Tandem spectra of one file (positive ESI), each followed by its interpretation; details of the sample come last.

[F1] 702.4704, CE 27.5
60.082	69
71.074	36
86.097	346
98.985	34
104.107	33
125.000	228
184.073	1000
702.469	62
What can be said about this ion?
Tentative composition C37H69NO9P+.
Peaks: m/z 702.469 C37H69NO9P+ precursor; m/z 184.073 C5H15NO4P+; m/z 125.000 C2H6O4P+; m/z 86.097 C5H12N+; m/z 60.082 C3H10N+

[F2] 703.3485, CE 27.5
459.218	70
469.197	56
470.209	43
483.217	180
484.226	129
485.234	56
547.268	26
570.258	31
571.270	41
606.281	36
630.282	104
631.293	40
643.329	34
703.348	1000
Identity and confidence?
Mass differences fit C2H4O2 to 643.329.

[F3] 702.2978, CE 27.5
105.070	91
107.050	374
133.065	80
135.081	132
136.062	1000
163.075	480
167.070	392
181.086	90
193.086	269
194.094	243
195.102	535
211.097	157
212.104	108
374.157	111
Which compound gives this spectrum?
By mass alone: 136.062 C5H6N5+, 135.081 C9H11O+, 107.050 C7H7O+, 105.070 C8H9+.

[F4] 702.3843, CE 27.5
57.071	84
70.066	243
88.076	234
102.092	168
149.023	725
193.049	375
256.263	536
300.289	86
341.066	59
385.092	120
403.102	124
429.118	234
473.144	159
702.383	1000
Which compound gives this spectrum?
Tentative formulas, best first: C38H56NO11+ (score 0.78, explains 81%). The first would be C38H55NO11 as [M+H]+. If C38H56NO11+: main product ions: 473.144 C24H25O10+, 429.118 C22H21O9+, 403.102 C20H19O9+, 385.092 C20H17O8+, 341.066 C18H13O7+, 300.289 C18H38NO2+, 256.263 C16H34NO+, 193.049 C10H9O4+, 149.023 C8H5O3+, 102.092 C5H12NO+, 88.076 C4H10NO+, 70.066 C4H8N+, 57.071 C4H9+.

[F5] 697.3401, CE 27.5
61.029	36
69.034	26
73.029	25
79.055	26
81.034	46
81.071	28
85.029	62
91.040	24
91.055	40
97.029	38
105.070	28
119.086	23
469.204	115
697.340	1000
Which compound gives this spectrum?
A weak lead: MGDG 24:4;O4, C33H54O14, [M+Na]+.
Peaks: m/z 697.340 C33H54NaO14+ precursor; m/z 469.204 C21H34NaO10+; m/z 119.086 C9H11+; m/z 105.070 C8H9+; m/z 97.029 C5H5O2+; m/z 91.055 C7H7+; m/z 91.040 C3H7O3+; m/z 85.029 C4H5O2+; m/z 81.071 C6H9+; m/z 81.034 C5H5O+; m/z 79.055 C6H7+; m/z 73.029 C3H5O2+; m/z 69.034 C4H5O+; m/z 61.029 C2H5O2+

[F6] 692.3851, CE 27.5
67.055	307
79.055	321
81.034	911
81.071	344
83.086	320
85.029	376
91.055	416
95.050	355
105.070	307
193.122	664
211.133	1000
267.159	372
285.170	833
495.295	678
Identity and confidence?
A weak lead: MGDG 24:4;O4, C33H54O14, [M+NH4]+.
Peaks: m/z 495.295 C27H43O8+ (C6H15NO6 lost); m/z 285.170 C15H25O5+; m/z 267.159 C15H23O4+; m/z 211.133 C12H19O3+; m/z 193.122 C12H17O2+; m/z 105.070 C8H9+; m/z 95.050 C6H7O+; m/z 91.055 C7H7+; m/z 85.029 C4H5O2+; m/z 83.086 C6H11+; m/z 81.071 C6H9+; m/z 81.034 C5H5O+; m/z 79.055 C6H7+; m/z 67.055 C5H7+

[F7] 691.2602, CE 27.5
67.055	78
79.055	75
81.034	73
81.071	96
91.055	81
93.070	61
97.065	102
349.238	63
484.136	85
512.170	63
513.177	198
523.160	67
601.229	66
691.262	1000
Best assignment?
Tentative composition C34H43O15+.
Peaks: m/z 691.262 C34H43O15+ precursor; m/z 601.229 C31H37O12+ (C3H6O3 lost); m/z 513.177 C27H29O10+ (C7H14O5 lost); m/z 484.136 C25H24O10+•; m/z 349.238 C21H33O4+; m/z 97.065 C6H9O+; m/z 93.070 C7H9+; m/z 91.055 C7H7+; m/z 81.071 C6H9+; m/z 81.034 C5H5O+; m/z 79.055 C6H7+; m/z 67.055 C5H7+

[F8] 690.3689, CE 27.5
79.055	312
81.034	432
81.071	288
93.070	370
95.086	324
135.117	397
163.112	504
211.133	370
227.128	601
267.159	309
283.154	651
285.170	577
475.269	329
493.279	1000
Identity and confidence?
A weak lead: MGDG 24:5;O4, C33H52O14, [M+NH4]+.
Peaks: m/z 493.279 C27H41O8+ (C6H15NO6 lost); m/z 285.170 C15H25O5+; m/z 283.154 C15H23O5+; m/z 267.159 C15H23O4+; m/z 227.128 C12H19O4+; m/z 211.133 C12H19O3+; m/z 163.112 C11H15O+; m/z 135.117 C10H15+; m/z 95.086 C7H11+; m/z 93.070 C7H9+; m/z 81.071 C6H9+; m/z 81.034 C5H5O+; m/z 79.055 C6H7+

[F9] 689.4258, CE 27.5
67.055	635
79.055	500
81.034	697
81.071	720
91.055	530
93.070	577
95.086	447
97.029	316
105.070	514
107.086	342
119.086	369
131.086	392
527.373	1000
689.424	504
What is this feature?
Mass differences fit C6H10O5 to 527.373. By mass alone: 131.086 C10H11+, 119.086 C9H11+, 107.086 C8H11+, 105.070 C8H9+, 97.029 C5H5O2+, 95.086 C7H11+, 93.070 C7H9+.

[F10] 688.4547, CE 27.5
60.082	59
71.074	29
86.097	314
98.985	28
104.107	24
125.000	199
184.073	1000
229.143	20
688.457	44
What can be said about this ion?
Tentative composition C36H67NO9P+. Likely class: Glycerophospholipids.
Peaks: m/z 688.457 C36H67NO9P+ precursor; m/z 184.073 C5H15NO4P+; m/z 125.000 C2H6O4P+; m/z 86.097 C5H12N+; m/z 60.082 C3H10N+

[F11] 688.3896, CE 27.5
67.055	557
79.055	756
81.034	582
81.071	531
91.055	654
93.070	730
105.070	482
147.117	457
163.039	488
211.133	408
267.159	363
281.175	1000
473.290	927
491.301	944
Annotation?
C34H58NO13+; most likely C34H54O13 as [M+NH4]+. No structure assigned.
Peaks: m/z 491.301 C28H43O7+ (C6H15NO6 lost); m/z 281.175 C16H25O4+; m/z 267.159 C15H23O4+; m/z 211.133 C12H19O3+; m/z 163.039 C9H7O3+; m/z 147.117 C11H15+; m/z 105.070 C8H9+; m/z 93.070 C7H9+; m/z 91.055 C7H7+; m/z 81.071 C6H9+; m/z 81.034 C5H5O+; m/z 79.055 C6H7+; m/z 67.055 C5H7+

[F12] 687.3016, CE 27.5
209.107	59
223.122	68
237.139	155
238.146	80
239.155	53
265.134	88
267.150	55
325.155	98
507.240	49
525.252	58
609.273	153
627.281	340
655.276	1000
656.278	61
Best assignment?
C37H43N4O9+; most likely C37H42N4O9 as [M+H]+. No structure assigned. Likely class: Tetrapyrroles and derivatives.
Peaks: m/z 655.276 C36H39N4O8+ (CH4O lost); m/z 627.281 C35H39N4O7+ (C2H4O2 lost); m/z 609.273 C35H37N4O6+ (C2H6O3 lost); m/z 507.240 C31H31N4O3+ (C6H12O6 lost); m/z 325.155 C19H21N2O3+; m/z 267.150 C17H19N2O+; m/z 265.134 C17H17N2O+; m/z 239.155 C16H19N2+; m/z 237.139 C16H17N2+; m/z 209.107 C14H13N2+

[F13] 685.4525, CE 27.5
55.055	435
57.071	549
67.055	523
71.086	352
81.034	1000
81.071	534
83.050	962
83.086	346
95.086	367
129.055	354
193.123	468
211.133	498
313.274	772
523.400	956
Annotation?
Tentative composition C37H65O11+.
Peaks: m/z 523.400 C31H55O6+ (C6H10O5 lost); m/z 313.274 C19H37O3+; m/z 211.133 C12H19O3+; m/z 193.123 C12H17O2+; m/z 129.055 C6H9O3+; m/z 95.086 C7H11+; m/z 83.086 C6H11+; m/z 83.050 C5H7O+; m/z 81.071 C6H9+; m/z 81.034 C5H5O+; m/z 71.086 C5H11+; m/z 67.055 C5H7+; m/z 57.071 C4H9+; m/z 55.055 C4H7+

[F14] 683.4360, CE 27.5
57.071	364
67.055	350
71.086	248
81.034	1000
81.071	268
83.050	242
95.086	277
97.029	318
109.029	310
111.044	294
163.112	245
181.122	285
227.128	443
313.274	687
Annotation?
Tentative composition C37H63O11+.
Peaks: m/z 313.274 C19H37O3+; m/z 227.128 C12H19O4+; m/z 181.122 C11H17O2+; m/z 163.112 C11H15O+; m/z 111.044 C6H7O2+; m/z 109.029 C6H5O2+; m/z 97.029 C5H5O2+; m/z 95.086 C7H11+; m/z 83.050 C5H7O+; m/z 81.071 C6H9+; m/z 81.034 C5H5O+; m/z 71.086 C5H11+; m/z 67.055 C5H7+; m/z 57.071 C4H9+

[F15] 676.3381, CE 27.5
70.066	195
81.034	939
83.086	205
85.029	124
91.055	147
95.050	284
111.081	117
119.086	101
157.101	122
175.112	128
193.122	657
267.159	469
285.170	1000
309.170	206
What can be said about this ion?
By mass alone: 157.101 C12H13+, 119.086 C9H11+, 111.081 C7H11O+, 95.050 C6H7O+.

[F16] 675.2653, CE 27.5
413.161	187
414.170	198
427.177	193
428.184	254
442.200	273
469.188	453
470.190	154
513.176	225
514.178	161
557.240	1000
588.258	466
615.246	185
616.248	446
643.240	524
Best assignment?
Mass differences fit CH4O to 643.240, C2H4O2 to 615.246.

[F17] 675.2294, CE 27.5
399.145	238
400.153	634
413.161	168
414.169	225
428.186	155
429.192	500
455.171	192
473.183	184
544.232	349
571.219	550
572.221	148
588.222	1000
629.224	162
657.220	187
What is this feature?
Mass differences fit H2O to 657.220, CH2O2 to 629.224. Tentative formulas, best first: C34H35N4O11+ (score 0.42, explains 96%).

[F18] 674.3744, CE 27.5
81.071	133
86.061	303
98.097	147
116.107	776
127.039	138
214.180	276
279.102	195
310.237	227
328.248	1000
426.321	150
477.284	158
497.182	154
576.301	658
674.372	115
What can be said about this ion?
Tentative formulas, best first: C33H56NO13+ (score 0.60, explains 65%). If C33H56NO13+: assigned ions: 576.301 C27H46NO12+, 477.284 C27H41O7+, 426.321 C24H44NO5+, 328.248 C18H34NO4+, 310.237 C18H32NO3+, 279.102 C18H15O3+, 214.180 C12H24NO2+, 127.039 C6H7O3+, 81.071 C6H9+.

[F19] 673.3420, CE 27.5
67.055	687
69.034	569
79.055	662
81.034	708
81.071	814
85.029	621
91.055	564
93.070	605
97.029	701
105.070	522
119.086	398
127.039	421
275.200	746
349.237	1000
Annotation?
Tentative composition C33H53O14+.
Peaks: m/z 349.237 C21H33O4+; m/z 275.200 C18H27O2+; m/z 127.039 C6H7O3+; m/z 119.086 C9H11+; m/z 105.070 C8H9+; m/z 97.029 C5H5O2+; m/z 93.070 C7H9+; m/z 91.055 C7H7+; m/z 85.029 C4H5O2+; m/z 81.071 C6H9+; m/z 81.034 C5H5O+; m/z 79.055 C6H7+; m/z 69.034 C4H5O+; m/z 67.055 C5H7+

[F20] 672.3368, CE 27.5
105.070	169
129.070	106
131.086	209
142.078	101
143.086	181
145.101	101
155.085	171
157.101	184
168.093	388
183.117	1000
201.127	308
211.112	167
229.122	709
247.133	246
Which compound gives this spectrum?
By mass alone: 157.101 C12H13+, 155.085 C12H11+, 145.101 C11H13+, 143.086 C11H11+, 131.086 C10H11+, 129.070 C10H9+, 105.070 C8H9+. Tentative formulas, best first: C36H50NO11+ (score 0.34, explains 97%).

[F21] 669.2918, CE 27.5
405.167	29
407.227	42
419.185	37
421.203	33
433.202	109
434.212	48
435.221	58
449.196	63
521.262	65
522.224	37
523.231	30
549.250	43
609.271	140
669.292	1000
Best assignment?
C37H41N4O8+; most likely C37H40N4O8 as [M+H]+. No structure assigned.
Peaks: m/z 669.292 C37H41N4O8+ precursor; m/z 609.271 C35H37N4O6+ (C2H4O2 lost); m/z 523.231 C28H33N3O7+•; m/z 522.224 C28H32N3O7+ (C9H9NO lost); m/z 435.221 C30H29NO2+•; m/z 434.212 C30H28NO2+; m/z 421.203 C27H25N4O+; m/z 419.185 C26H27O5+; m/z 405.167 C20H25N2O7+

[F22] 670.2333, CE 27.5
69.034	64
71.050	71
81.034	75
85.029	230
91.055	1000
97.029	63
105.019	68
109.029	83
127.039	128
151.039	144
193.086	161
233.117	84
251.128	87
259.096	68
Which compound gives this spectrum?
Tentative composition C30H40NO16+.
Peaks: m/z 259.096 C15H15O4+; m/z 251.128 C14H19O4+; m/z 233.117 C14H17O3+; m/z 193.086 C11H13O3+; m/z 151.039 C8H7O3+; m/z 127.039 C6H7O3+; m/z 109.029 C6H5O2+; m/z 105.019 C3H5O4+; m/z 97.029 C5H5O2+; m/z 91.055 C7H7+; m/z 85.029 C4H5O2+; m/z 81.034 C5H5O+; m/z 71.050 C4H7O+; m/z 69.034 C4H5O+

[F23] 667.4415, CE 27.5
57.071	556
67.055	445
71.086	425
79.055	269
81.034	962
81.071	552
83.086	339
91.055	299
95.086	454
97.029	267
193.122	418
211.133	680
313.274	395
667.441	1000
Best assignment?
By mass alone: 97.029 C5H5O2+, 95.086 C7H11+, 91.055 C7H7+.

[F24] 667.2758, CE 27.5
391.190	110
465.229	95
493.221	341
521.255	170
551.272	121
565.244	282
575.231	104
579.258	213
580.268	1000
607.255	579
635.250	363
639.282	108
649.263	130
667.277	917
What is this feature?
C37H39N4O8+; most likely C37H38N4O8 as [M+H]+. No structure assigned. Likely class: Tetrapyrroles and derivatives.
Peaks: m/z 667.277 C37H39N4O8+ precursor; m/z 639.282 C36H39N4O7+ (CO lost); m/z 635.250 C36H35N4O7+ (CH4O lost); m/z 607.255 C35H35N4O6+ (C2H4O2 lost); m/z 580.268 C34H36N4O5+•; m/z 565.244 C33H33N4O5+ (C4H6O3 lost); m/z 493.221 C27H31N3O6+•; m/z 391.190 C25H27O4+

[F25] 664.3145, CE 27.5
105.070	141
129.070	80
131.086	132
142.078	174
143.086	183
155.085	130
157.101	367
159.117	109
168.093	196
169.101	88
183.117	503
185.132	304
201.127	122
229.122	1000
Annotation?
Tentative formulas, best first: C34H50NO10S+ (score 0.57, explains 100%). If C34H50NO10S+: fragment formulas: 229.122 C15H17O2+, 201.127 C14H17O+, 185.132 C14H17+, 183.117 C14H15+, 169.101 C13H13+, 159.117 C12H15+, 157.101 C12H13+, 155.085 C12H11+, 143.086 C11H11+, 131.086 C10H11+, 129.070 C10H9+, 105.070 C8H9+.

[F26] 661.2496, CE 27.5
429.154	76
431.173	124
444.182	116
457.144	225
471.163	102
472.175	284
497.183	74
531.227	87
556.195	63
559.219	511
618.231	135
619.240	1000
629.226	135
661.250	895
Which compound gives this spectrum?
Mass differences fit C2H2O to 619.240.

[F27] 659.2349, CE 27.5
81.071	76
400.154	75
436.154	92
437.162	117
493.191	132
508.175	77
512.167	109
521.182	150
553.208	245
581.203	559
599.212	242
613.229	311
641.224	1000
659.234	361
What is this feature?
[M+H]+ of C34H34N4O10, probably Cc1c(CCC(=O)O)c2cc3[nH]c(cc4nc(cc5nc(cc1[nH]2)C(=O)C5(C)CC(=O)O)C(=O)C4(C)CC(=O)O)c(C)c3CCC(=O)O. Likely class: Tetrapyrroles and derivatives.
Ranked candidates for C34H34N4O10 [M+H]+: 73% Cc1c(CCC(=O)O)c2cc3[nH]c(cc4nc(cc5nc(cc1[nH]2)C(=O)C5(C)CC(=O)O)C(=O)C4(C)CC(=O)O)c(C)c3CCC(=O)O; 27% not listed
Peaks: m/z 659.234 C34H35N4O10+ precursor; m/z 641.224 C34H33N4O9+ (H2O lost); m/z 613.229 C33H33N4O8+ (CH2O2 lost); m/z 581.203 C32H29N4O7+ (C2H6O3 lost); m/z 512.167 C25H26N3O9+ (C9H9NO lost); m/z 437.162 C26H21N4O3+; m/z 436.154 C28H22NO4+; m/z 400.154 C25H22NO4+; m/z 81.071 C6H9+

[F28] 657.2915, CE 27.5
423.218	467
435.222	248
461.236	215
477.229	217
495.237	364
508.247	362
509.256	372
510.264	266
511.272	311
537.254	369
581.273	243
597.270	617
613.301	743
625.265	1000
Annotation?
C36H41N4O8+; most likely C36H40N4O8 as [M+H]+. No structure assigned. Likely class: Tetrapyrroles and derivatives.
Peaks: m/z 625.265 C35H37N4O7+ (CH4O lost); m/z 613.301 C35H41N4O6+ (CO2 lost); m/z 597.270 C34H37N4O6+ (C2H4O2 lost); m/z 511.272 C31H35N4O3+ (C5H6O5 lost); m/z 510.264 C33H36NO4+ (C3H5N3O4 lost); m/z 495.237 C29H35O7+ (C7H6N4O lost); m/z 477.229 C30H29N4O2+ (C6H12O6 lost); m/z 461.236 C32H31NO2+•

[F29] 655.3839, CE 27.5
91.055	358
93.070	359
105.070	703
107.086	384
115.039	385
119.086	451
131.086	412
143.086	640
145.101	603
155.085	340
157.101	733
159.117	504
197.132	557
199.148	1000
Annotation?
Tentative formulas, best first: C38H55O9+ (score 0.85, explains 92%). The first would be C38H54O9 as [M+H]+. If C38H55O9+: assigned ions: 199.148 C15H19+, 197.132 C15H17+, 159.117 C12H15+, 157.101 C12H13+, 155.085 C12H11+, 145.101 C11H13+, 143.086 C11H11+, 131.086 C10H11+, 119.086 C9H11+, 115.039 C5H7O3+, 107.086 C8H11+, 105.070 C8H9+, 93.070 C7H9+, 91.055 C7H7+.

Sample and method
Study organism: Liriodendron chinense
Instrument: Q Exactive
Study: Reference metabolome of Liriodendron chinense, several tissues, redundant spectra removed
